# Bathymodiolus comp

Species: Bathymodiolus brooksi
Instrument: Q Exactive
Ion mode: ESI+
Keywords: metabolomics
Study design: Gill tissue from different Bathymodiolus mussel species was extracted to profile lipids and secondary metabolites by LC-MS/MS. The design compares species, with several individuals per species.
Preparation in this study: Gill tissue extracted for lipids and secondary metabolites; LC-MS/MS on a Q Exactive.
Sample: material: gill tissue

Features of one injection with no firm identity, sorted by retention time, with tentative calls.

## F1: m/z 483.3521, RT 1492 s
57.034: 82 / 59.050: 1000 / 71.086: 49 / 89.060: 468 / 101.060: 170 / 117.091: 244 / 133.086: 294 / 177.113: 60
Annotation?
[M+H]+ of C24H50O9; probably PPG (8), CC(O)COC(C)COC(C)COC(C)COC(C)COC(C)COC(C)COC(C)CO or a near isomer. Likely class: Organooxygen compounds.
Peak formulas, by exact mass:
- 57.034 C3H5O+
- 59.050 C3H7O+
- 71.086 C5H11+
- 89.060 C4H9O2+
- 101.060 C5H9O2+
- 117.091 C6H13O2+
- 133.086 C6H13O3+
- 177.113 C8H17O4+
Candidates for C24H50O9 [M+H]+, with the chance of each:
- 0.25 PPG (8), CC(O)COC(C)COC(C)COC(C)COC(C)COC(C)COC(C)COC(C)CO
- 0.12 CC(O)COC(C)COC(C)COC(C)COCC(C)OCC(C)OCC(C)OCC(C)O
- 0.63 not listed

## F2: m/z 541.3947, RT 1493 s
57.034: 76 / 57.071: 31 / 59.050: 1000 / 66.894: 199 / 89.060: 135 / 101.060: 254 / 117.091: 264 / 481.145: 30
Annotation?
[M+H]+ of C27H56O10; probably PPG (9), CC(O)COC(C)COC(C)COC(C)COC(C)COC(C)COC(C)COC(C)COC(C)CO or a near isomer. Likely class: Organooxygen compounds.
Peak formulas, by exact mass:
- 57.034 C3H5O+
- 59.050 C3H7O+
- 89.060 C4H9O2+
- 101.060 C5H9O2+
- 117.091 C6H13O2+
Candidates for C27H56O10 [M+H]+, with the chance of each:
- 0.45 PPG (9), CC(O)COC(C)COC(C)COC(C)COC(C)COC(C)COC(C)COC(C)COC(C)CO
- 0.55 not listed

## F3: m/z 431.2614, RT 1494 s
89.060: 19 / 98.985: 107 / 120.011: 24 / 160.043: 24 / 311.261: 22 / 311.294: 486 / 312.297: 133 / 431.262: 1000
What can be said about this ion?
The ion is C20H40NaO8+. This ion alone may not settle the call.

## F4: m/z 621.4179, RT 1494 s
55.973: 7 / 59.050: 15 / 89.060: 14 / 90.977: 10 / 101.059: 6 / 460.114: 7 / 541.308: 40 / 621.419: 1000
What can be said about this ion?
The ion is C30H62NaO11+. This ion alone may not settle the call.

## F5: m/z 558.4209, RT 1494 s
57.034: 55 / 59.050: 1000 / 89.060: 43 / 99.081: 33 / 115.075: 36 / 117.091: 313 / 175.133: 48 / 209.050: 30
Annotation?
Tentatively PPG (9), CC(O)COC(C)COC(C)COC(C)COC(C)COC(C)COC(C)COC(C)COC(C)CO (C27H56O10, [M+NH4]+). Likely class: Organooxygen compounds.
Peak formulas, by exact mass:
- 57.034 C3H5O+
- 59.050 C3H7O+
- 89.060 C4H9O2+
- 117.091 C6H13O2+
- 175.133 C9H19O3+
Candidates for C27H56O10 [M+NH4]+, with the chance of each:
- 0.58 PPG (9), CC(O)COC(C)COC(C)COC(C)COC(C)COC(C)COC(C)COC(C)COC(C)CO
- 0.42 not listed

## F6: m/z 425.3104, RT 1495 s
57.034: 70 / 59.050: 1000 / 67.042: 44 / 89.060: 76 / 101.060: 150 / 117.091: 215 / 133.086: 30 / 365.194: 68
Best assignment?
[M+H]+ of C21H44O8, probably PPG (7), CC(O)COC(C)COC(C)COC(C)COC(C)COC(C)COC(C)CO. Likely class: Organooxygen compounds.
Peak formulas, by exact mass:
- 57.034 C3H5O+
- 59.050 C3H7O+
- 89.060 C4H9O2+ (*COC(C)CO)
- 101.060 C5H9O2+
- 117.091 C6H13O2+
Candidates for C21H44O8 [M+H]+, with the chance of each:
- 0.71 PPG (7), CC(O)COC(C)COC(C)COC(C)COC(C)COC(C)COC(C)CO
- 0.29 not listed

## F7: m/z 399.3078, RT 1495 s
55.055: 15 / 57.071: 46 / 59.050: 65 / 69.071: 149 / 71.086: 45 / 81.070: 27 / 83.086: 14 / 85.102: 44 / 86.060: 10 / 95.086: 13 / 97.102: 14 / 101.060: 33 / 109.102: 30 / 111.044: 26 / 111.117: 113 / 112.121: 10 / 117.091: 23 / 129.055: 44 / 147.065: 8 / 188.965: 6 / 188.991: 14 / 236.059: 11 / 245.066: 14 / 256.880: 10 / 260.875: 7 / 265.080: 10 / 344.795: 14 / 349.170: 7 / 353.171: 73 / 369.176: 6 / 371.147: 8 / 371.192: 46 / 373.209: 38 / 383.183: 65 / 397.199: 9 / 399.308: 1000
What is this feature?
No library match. No formula scored well. Small ions: 129.055 C6H9O3+, 117.091 C6H13O2+, 111.117 C8H15+, 111.044 C6H7O2+, 109.102 C8H13+, 101.060 C5H9O2+, 97.102 C7H13+, 95.086 C7H11+, 86.060 C4H8NO+, 85.102 C6H13+, 83.086 C6H11+, 81.070 C6H9+, 71.086 C5H11+, 69.071 C5H9+, 55.055 C4H7+.

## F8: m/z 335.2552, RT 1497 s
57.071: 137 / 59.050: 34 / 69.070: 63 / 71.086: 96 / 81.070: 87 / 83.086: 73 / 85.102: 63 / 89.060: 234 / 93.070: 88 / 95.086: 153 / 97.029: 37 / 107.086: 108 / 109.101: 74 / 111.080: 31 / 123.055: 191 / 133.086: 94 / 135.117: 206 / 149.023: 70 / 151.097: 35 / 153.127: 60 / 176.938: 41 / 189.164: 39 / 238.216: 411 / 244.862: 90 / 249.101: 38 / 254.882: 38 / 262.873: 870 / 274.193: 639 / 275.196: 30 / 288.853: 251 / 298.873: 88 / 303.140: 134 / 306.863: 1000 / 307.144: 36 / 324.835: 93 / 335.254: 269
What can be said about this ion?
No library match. No formula scored well. Small ions: 135.117 C10H15+, 133.086 C6H13O3+, 123.055 C6H7N2O+, 109.101 C8H13+, 107.086 C8H11+, 95.086 C7H11+, 93.070 C7H9+, 89.060 C4H9O2+, 85.102 C6H13+, 83.086 C6H11+, 81.070 C6H9+, 71.086 C5H11+, 69.070 C5H9+. Commonly read as 89.060 (polyethylene glycol unit), though other structures fit.

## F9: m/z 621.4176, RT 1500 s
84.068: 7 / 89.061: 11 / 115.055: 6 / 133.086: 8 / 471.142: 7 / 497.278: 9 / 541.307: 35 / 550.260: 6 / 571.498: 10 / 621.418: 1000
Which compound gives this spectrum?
The ion is C30H62NaO11+. This ion alone may not settle the call.

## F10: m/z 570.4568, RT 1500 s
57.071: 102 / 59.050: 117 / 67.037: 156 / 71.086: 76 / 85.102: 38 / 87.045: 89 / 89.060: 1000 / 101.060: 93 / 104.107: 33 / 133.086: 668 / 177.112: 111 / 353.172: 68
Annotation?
Best ion formula, uncertain: C29H64NO9+.
Peak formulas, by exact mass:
- 57.071 C4H9+
- 59.050 C3H7O+
- 71.086 C5H11+
- 87.045 C4H7O2+
- 89.060 C4H9O2+
- 101.060 C5H9O2+
- 133.086 C6H13O3+
- 177.112 C8H17O4+
Candidates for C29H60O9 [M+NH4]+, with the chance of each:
- 0.12 CCCCCCCCCCCCCOCCOCCOCCOCCOCCOCCOCCOCCO
- 0.04 CCCCCCCCCCCCOCC(C)OCCOCCOCCOCCOCCOCCOCCO
- 0.84 not listed

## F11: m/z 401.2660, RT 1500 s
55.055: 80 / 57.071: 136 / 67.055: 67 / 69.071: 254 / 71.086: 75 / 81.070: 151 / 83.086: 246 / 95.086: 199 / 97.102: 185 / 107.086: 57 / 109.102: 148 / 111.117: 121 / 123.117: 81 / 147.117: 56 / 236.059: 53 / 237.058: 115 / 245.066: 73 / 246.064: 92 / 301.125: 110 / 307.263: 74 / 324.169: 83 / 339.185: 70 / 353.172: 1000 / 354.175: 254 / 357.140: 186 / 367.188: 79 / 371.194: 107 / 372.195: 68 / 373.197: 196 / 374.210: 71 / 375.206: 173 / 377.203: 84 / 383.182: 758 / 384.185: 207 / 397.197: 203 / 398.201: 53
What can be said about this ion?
The ion is C23H38NaO4+. This ion alone may not settle the call. Some main peaks are unassigned, so the spectrum may be mixed.

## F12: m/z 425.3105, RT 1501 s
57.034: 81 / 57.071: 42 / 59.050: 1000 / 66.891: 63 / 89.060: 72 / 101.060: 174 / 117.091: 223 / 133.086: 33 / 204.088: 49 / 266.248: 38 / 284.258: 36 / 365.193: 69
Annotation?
[M+H]+ of C21H44O8, probably PPG (7), CC(O)COC(C)COC(C)COC(C)COC(C)COC(C)COC(C)CO. Likely class: Organooxygen compounds.
Peak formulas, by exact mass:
- 57.034 C3H5O+
- 57.071 C4H9+
- 59.050 C3H7O+
- 89.060 C4H9O2+ (*COC(C)CO)
- 101.060 C5H9O2+
- 117.091 C6H13O2+
Candidates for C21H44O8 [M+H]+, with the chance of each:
- 0.71 PPG (7), CC(O)COC(C)COC(C)COC(C)COC(C)COC(C)COC(C)CO
- 0.29 not listed

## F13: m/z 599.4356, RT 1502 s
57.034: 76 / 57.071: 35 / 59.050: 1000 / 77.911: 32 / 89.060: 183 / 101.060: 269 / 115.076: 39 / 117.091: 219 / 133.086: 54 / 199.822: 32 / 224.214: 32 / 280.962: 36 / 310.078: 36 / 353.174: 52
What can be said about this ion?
Tentatively CC(O)COC(C)COC(C)COC(C)COC(C)COCC(C)OCC(C)OCC(C)OCC(C)OCC(C)O or a related isomer (C30H62O11, [M+H]+). Likely class: Organooxygen compounds.
Peak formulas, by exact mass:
- 57.034 C3H5O+
- 59.050 C3H7O+
- 89.060 C4H9O2+
- 101.060 C5H9O2+
- 117.091 C6H13O2+
- 133.086 C6H13O3+
Candidates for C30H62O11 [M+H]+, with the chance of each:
- 0.30 PPG (10), CC(O)COC(C)COC(C)COC(C)COC(C)COC(C)COC(C)COC(C)COC(C)COC(C)CO
- 0.13 CC(O)COC(C)COC(C)COC(C)COC(C)COCC(C)OCC(C)OCC(C)OCC(C)OCC(C)O
- 0.57 not listed

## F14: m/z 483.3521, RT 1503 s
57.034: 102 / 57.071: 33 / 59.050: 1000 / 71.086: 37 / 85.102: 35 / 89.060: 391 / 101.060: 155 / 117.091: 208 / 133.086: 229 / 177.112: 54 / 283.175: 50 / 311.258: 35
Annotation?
[M+H]+ of C24H50O9; probably PPG (8), CC(O)COC(C)COC(C)COC(C)COC(C)COC(C)COC(C)COC(C)CO or a near isomer. Likely class: Organooxygen compounds.
Peak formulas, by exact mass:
- 57.034 C3H5O+
- 59.050 C3H7O+
- 89.060 C4H9O2+
- 101.060 C5H9O2+
- 117.091 C6H13O2+
- 133.086 C6H13O3+
- 177.112 C8H17O4+
- 283.175 C12H27O7+
Candidates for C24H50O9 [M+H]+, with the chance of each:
- 0.25 PPG (8), CC(O)COC(C)COC(C)COC(C)COC(C)COC(C)COC(C)COC(C)CO
- 0.12 CC(O)COC(C)COC(C)COC(C)COCC(C)OCC(C)OCC(C)OCC(C)O
- 0.63 not listed

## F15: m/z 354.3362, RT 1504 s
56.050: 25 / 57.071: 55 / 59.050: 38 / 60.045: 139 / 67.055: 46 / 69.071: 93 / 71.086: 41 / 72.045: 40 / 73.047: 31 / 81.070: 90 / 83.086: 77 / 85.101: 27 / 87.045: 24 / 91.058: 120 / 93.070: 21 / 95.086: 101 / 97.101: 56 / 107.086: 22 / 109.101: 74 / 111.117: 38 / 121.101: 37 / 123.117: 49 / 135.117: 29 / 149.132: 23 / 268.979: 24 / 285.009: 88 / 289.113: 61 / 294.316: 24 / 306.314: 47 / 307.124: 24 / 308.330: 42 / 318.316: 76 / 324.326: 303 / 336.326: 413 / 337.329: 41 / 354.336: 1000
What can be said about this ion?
The ion is C22H44NO2+.
